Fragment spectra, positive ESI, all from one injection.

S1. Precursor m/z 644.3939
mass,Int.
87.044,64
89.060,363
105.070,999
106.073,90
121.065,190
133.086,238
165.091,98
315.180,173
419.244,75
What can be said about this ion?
Fragments with one fitting formula: 133.086 C6H13O3+, 121.065 C8H9O+, 105.070 C8H9+, 89.060 C4H9O2+, 87.044 C4H7O2+. Possible markers: 133.086 (polyethylene glycol unit), 89.060 (polyethylene glycol unit). RT 375 s.

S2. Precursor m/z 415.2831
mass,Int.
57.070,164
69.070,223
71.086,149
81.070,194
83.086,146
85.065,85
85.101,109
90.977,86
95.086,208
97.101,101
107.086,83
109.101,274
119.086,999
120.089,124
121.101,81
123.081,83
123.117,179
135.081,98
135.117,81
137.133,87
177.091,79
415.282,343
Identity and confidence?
Fragments with one fitting formula: 137.133 C10H17+, 135.117 C10H15+, 135.081 C9H11O+, 123.117 C9H15+, 123.081 C8H11O+, 119.086 C9H11+, 109.101 C8H13+, 107.086 C8H11+, 97.101 C7H13+, 95.086 C7H11+, 85.101 C6H13+, 85.065 C5H9O+, 83.086 C6H11+, 81.070 C6H9+, 71.086 C5H11+, 69.070 C5H9+, 57.070 C4H9+. Candidate ion formulas, none certain: C24H40NaO4+ 0.25. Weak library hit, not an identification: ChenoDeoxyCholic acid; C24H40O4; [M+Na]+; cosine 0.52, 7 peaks. RT 379 s.

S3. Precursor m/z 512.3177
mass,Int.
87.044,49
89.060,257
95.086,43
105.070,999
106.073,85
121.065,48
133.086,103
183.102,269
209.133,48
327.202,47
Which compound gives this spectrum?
Fragments with one fitting formula: 133.086 C6H13O3+, 105.070 C8H9+, 89.060 C4H9O2+. Possible markers: 89.060 (polyethylene glycol unit). RT 381 s.

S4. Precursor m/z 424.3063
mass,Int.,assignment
57.070,172,C4H9+
69.070,181,C5H9+
71.086,207,C5H11+
89.060,328,
95.086,42,C7H11+
111.117,80,C8H15+
129.128,52,C8H17O+
133.086,186,
149.024,999,C8H5O3+
150.027,77,
167.034,117,C8H7O4+
239.149,162,
What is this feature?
Ion C24H42NO5+, likely [M+NH4]+ of C24H38O5; structure open. A better scan would help confirm this. RT 383 s.

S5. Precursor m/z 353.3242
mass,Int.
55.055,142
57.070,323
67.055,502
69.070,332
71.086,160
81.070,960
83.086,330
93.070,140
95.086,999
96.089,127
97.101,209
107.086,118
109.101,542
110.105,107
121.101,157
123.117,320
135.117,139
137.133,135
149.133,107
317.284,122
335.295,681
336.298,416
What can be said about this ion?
Mass differences fit NH3 to 336.298. Fragments with one fitting formula: 149.133 C11H17+, 137.133 C10H17+, 135.117 C10H15+, 123.117 C9H15+, 109.101 C8H13+, 107.086 C8H11+, 97.101 C7H13+, 95.086 C7H11+, 93.070 C7H9+, 83.086 C6H11+, 81.070 C6H9+, 71.086 C5H11+, 69.070 C5H9+, 67.055 C5H7+, 57.070 C4H9+, 55.055 C4H7+. RT 384 s.

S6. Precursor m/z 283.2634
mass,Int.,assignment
55.055,180,C4H7+
57.070,285,C4H9+
67.055,187,C5H7+
69.070,334,C5H9+
71.086,140,C5H11+
80.948,97,
81.070,382,C6H9+
83.086,310,C6H11+
85.065,117,C5H9O+ (loss of C13H26O)
85.101,100,C6H13+ (loss of C12H22O2)
95.086,596,C7H11+ (loss of C11H24O2)
97.101,226,C7H13+ (loss of C11H22O2)
99.081,128,C6H11O+ (loss of C12H24O)
109.101,378,C8H13+ (loss of C10H22O2)
111.117,124,C8H15+ (loss of C10H20O2)
121.101,121,
123.117,233,C9H15+ (loss of C9H20O2)
135.117,117,C10H15+ (loss of C8H20O2)
200.201,999,
201.205,249,
242.248,109,
283.263,584,precursor
What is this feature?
Ion C18H35O2+, likely [M+H]+ of C18H34O2; structure open. RT 384 s.

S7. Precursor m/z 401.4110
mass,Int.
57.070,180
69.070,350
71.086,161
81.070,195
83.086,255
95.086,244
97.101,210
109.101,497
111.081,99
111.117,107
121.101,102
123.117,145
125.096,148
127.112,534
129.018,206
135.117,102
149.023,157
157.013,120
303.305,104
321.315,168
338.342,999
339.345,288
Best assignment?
Fragments with one fitting formula: 135.117 C10H15+, 129.018 C5H5O4+, 127.112 C8H15O+, 125.096 C8H13O+, 123.117 C9H15+, 111.117 C8H15+, 111.081 C7H11O+, 109.101 C8H13+, 97.101 C7H13+, 95.086 C7H11+, 83.086 C6H11+, 81.070 C6H9+, 71.086 C5H11+, 69.070 C5H9+, 57.070 C4H9+. Candidate ion formulas, none certain: C24H53N2O2+ 0.10. RT 389 s.

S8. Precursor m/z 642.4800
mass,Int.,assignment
59.050,70,C3H7O+
67.062,52,
69.070,113,C5H9+
71.086,66,C5H11+
73.065,62,C4H9O+
85.101,99,C6H13+
87.044,470,C4H7O2+
89.060,999,C4H9O2+
103.039,821,C4H7O3+
105.070,215,C8H9+
121.101,82,
123.081,128,C8H11O+
131.071,88,C6H11O3+
133.086,586,C6H13O3+
147.065,78,C6H11O4+
177.112,106,C8H17O4+
199.126,77,
257.940,80,
457.118,82,
Which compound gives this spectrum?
Tentatively CCCCCCCCCCCCCCOCCOCCOCCOCCOCCOCCOCCOCCOCC(=O)O or a related isomer (C32H64O11, [M+NH4]+). Likely class: Carboxylic acids and derivatives. RT 390 s.
Ranked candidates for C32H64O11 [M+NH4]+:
CCCCCCCCCCCCCCOCCOCCOCCOCCOCCOCCOCCOCCOCC(=O)O, p=50%
CCCCCCCCCCOCCOCCOCCOCCOCCOCCOCCOCCOCC(=O)OC(C)(C)C, p=6%
other, p=44%

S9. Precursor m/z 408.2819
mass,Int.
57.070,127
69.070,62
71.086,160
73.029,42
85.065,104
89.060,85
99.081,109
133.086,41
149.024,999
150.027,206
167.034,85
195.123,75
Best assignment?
Fragments with one fitting formula: 99.081 C6H11O+, 89.060 C4H9O2+, 85.065 C5H9O+, 71.086 C5H11+, 69.070 C5H9+, 57.070 C4H9+. RT 390 s.

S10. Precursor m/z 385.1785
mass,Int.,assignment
57.070,241,C4H9+
67.055,146,C5H7+
69.070,262,C5H9+
71.086,182,C5H11+
81.070,244,C6H9+
83.086,216,C6H11+
85.065,73,C5H9O+
90.977,74,
95.086,351,C7H11+
97.065,90,C6H9O+
97.101,132,C7H13+
107.086,109,C8H11+
109.101,460,C8H13+
111.117,77,C8H15+
119.086,80,C9H11+
121.101,129,
123.117,203,C9H15+
133.101,102,C10H13+
135.117,112,C10H15+
137.133,101,C10H17+
149.023,220,C8H5O3+
385.179,999,precursor
What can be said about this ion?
Best ion formula, uncertain: C21H30KO4+. RT 392 s.

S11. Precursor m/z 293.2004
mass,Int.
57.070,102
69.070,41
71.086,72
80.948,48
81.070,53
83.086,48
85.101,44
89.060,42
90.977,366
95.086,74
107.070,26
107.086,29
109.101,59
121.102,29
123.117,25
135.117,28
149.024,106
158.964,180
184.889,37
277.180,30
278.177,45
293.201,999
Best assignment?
Fragments with one fitting formula: 135.117 C10H15+, 123.117 C9H15+, 109.101 C8H13+, 107.086 C8H11+, 95.086 C7H11+, 89.060 C4H9O2+, 85.101 C6H13+, 83.086 C6H11+, 81.070 C6H9+, 71.086 C5H11+, 69.070 C5H9+, 57.070 C4H9+. RT 392 s.

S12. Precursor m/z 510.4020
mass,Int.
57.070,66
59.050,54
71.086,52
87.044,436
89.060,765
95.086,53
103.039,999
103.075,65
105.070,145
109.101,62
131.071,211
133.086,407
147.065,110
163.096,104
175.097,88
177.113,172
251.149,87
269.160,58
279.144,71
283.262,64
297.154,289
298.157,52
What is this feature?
Fragments with one fitting formula: 147.065 C6H11O4+, 133.086 C6H13O3+, 131.071 C6H11O3+, 109.101 C8H13+, 105.070 C8H9+, 103.075 C5H11O2+, 103.039 C4H7O3+, 95.086 C7H11+, 89.060 C4H9O2+, 87.044 C4H7O2+, 71.086 C5H11+, 59.050 C3H7O+, 57.070 C4H9+. Possible markers: 133.086 (polyethylene glycol unit), 89.060 (polyethylene glycol unit). Candidate ion formulas, none certain: C26H56NO8+ 0.08. RT 393 s.

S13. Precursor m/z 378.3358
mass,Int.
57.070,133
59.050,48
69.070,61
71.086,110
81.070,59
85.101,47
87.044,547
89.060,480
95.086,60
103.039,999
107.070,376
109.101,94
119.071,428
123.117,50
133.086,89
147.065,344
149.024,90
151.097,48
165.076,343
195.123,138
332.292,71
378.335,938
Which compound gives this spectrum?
Fragments with one fitting formula: 165.076 C6H13O5+, 147.065 C6H11O4+, 133.086 C6H13O3+, 119.071 C5H11O3+, 109.101 C8H13+, 107.070 C4H11O3+, 103.039 C4H7O3+, 95.086 C7H11+, 89.060 C4H9O2+, 87.044 C4H7O2+, 81.070 C6H9+, 71.086 C5H11+, 69.070 C5H9+, 57.070 C4H9+. Possible markers: 89.060 (polyethylene glycol unit). RT 393 s.

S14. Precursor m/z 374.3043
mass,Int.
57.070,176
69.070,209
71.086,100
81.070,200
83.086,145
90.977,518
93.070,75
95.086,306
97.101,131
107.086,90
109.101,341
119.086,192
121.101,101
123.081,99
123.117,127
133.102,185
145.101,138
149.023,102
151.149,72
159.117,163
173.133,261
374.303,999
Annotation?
Fragments with one fitting formula: 173.133 C13H17+, 159.117 C12H15+, 151.149 C11H19+, 145.101 C11H13+, 133.102 C10H13+, 123.117 C9H15+, 123.081 C8H11O+, 119.086 C9H11+, 109.101 C8H13+, 107.086 C8H11+, 97.101 C7H13+, 95.086 C7H11+, 93.070 C7H9+, 83.086 C6H11+, 81.070 C6H9+, 71.086 C5H11+, 69.070 C5H9+, 57.070 C4H9+. RT 394 s.

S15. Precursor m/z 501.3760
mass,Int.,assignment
57.070,128,C4H9+
69.070,91,C5H9+
71.086,108,C5H11+
81.070,102,C6H9+
83.086,85,C6H11+
85.101,77,C6H13+
89.060,122,
90.977,73,
91.890,61,
95.086,87,C7H11+
97.065,65,C6H9O+
97.101,46,C7H13+
109.101,189,C8H13+
121.102,49,
123.080,43,C8H11O+
123.117,84,C9H15+
133.086,52,
189.165,57,C14H21+
255.232,58,C16H31O2+
283.264,82,C18H35O2+
284.267,60,
501.376,999,precursor
Best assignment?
Ion C26H54NaO7+, likely [M+Na]+ of C26H54O7; structure open. Another ion of the same compound would help confirm this. RT 395 s.

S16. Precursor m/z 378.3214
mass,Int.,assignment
57.070,200,C4H9+
69.070,72,C5H9+
71.086,151,C5H11+
81.070,64,C6H9+
85.101,83,C6H13+
87.044,514,C4H7O2+
89.060,547,
95.086,76,C7H11+
103.039,999,C4H7O3+
107.070,391,C4H11O3+
109.101,130,C8H13+
119.071,405,C5H11O3+
123.117,73,C9H15+
133.086,144,
147.065,357,C6H11O4+
151.097,61,C6H15O4+
165.019,58,
165.076,312,C6H13O5+
195.123,200,C8H19O5+ (loss of C12H25N)
221.154,58,
232.076,96,
250.086,70,
Annotation?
Best ion formula, uncertain: C20H44NO5+. The call may need more than this one scan. RT 396 s.

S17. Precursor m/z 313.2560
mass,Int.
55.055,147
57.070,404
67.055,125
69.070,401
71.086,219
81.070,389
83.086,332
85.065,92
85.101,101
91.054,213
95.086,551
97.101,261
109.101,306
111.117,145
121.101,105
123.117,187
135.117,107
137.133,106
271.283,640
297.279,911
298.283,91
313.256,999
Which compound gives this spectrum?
Fragments with one fitting formula: 137.133 C10H17+, 123.117 C9H15+, 111.117 C8H15+, 109.101 C8H13+, 97.101 C7H13+, 95.086 C7H11+, 91.054 C7H7+, 85.101 C6H13+, 85.065 C5H9O+, 83.086 C6H11+, 81.070 C6H9+, 71.086 C5H11+, 69.070 C5H9+, 67.055 C5H7+, 57.070 C4H9+, 55.055 C4H7+. Possible markers: 91.054 (benzyl or tropylium). RT 398 s.

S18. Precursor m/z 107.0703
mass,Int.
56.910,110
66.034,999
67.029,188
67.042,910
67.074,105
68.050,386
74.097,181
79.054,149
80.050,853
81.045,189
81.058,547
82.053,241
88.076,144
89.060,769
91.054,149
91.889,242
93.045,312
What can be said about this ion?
Mass differences fit H2O to 89.060. Fragments with one fitting formula: 89.060 C4H9O2+. Possible markers: 89.060 (polyethylene glycol unit). RT 400 s.

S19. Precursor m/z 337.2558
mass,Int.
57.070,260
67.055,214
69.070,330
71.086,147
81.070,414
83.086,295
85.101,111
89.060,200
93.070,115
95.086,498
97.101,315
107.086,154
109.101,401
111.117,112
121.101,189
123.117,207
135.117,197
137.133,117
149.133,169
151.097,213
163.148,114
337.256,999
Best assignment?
Fragments with one fitting formula: 163.148 C12H19+, 149.133 C11H17+, 137.133 C10H17+, 135.117 C10H15+, 123.117 C9H15+, 111.117 C8H15+, 109.101 C8H13+, 107.086 C8H11+, 97.101 C7H13+, 95.086 C7H11+, 93.070 C7H9+, 89.060 C4H9O2+, 85.101 C6H13+, 83.086 C6H11+, 81.070 C6H9+, 71.086 C5H11+, 69.070 C5H9+, 67.055 C5H7+, 57.070 C4H9+. Possible markers: 89.060 (polyethylene glycol unit). RT 401 s.

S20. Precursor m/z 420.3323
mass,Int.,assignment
57.070,210,C4H9+ from *CCCC
71.086,139,C5H11+
127.112,263,C8H15O+ from *C(=O)C(CC)CCCC
149.024,447,
171.138,999,C10H19O2+ from *CCOC(=O)C(CC)CCCC
172.141,124,
What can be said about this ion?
Likely Triethylene glycol bis(2-ethylhexanoate), CCCCC(CC)C(=O)OCCOCCOCCOC(=O)C(CC)CCCC (C22H42O6, [M+NH4]+). RT 402 s.
Ranked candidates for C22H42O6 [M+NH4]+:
Triethylene glycol bis(2-ethylhexanoate), CCCCC(CC)C(=O)OCCOCCOCCOC(=O)C(CC)CCCC, p=82%
other, p=18%

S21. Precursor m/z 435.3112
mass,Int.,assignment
57.070,708,C4H9+
67.055,93,C5H7+
69.070,586,C5H9+
71.086,920,C5H11+
81.070,127,C6H9+
83.086,331,C6H11+
85.101,524,C6H13+
87.044,111,C4H7O2+
89.060,385,
90.977,126,
95.086,150,C7H11+
97.065,93,C6H9O+
97.101,83,C7H13+
109.101,178,C8H13+
113.096,592,C7H13O+
119.086,298,C9H11+
125.097,76,C8H13O+
125.133,90,C9H17+
127.112,536,C8H15O+
133.086,213,
149.024,999,C8H5O3+
269.248,90,C17H33O2+ (loss of C9H10O3)
Which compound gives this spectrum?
Ion C26H43O5+, likely [M+H]+ of C26H42O5; structure open. Likely class: Benzene and substituted derivatives. RT 403 s.

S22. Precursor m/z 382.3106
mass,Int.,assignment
57.070,42,C4H9+
69.070,69,C5H9+
71.086,30,C5H11+
81.070,58,C6H9+
83.086,75,C6H11+
95.086,85,C7H11+
97.101,43,C7H13+
109.101,118,C8H13+
121.101,36,
123.117,46,C9H15+
127.123,29,
128.107,120,C7H14NO+
133.102,46,C10H13+
145.134,47,
159.117,94,C12H15+
173.133,50,C13H17+
281.295,36,
282.279,98,C18H36NO+ (loss of C8H4)
300.232,158,C20H30NO+ (loss of C6H10)
301.236,38,
349.310,42,
382.311,999,precursor
What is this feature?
Best ion formula, uncertain: C26H40NO+. RT 403 s.

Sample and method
MS platform: Q Exactive
Run type: blank
Study: Mono-Colonized GF Reporter Mice
Keywords: Germ-free, Mouse
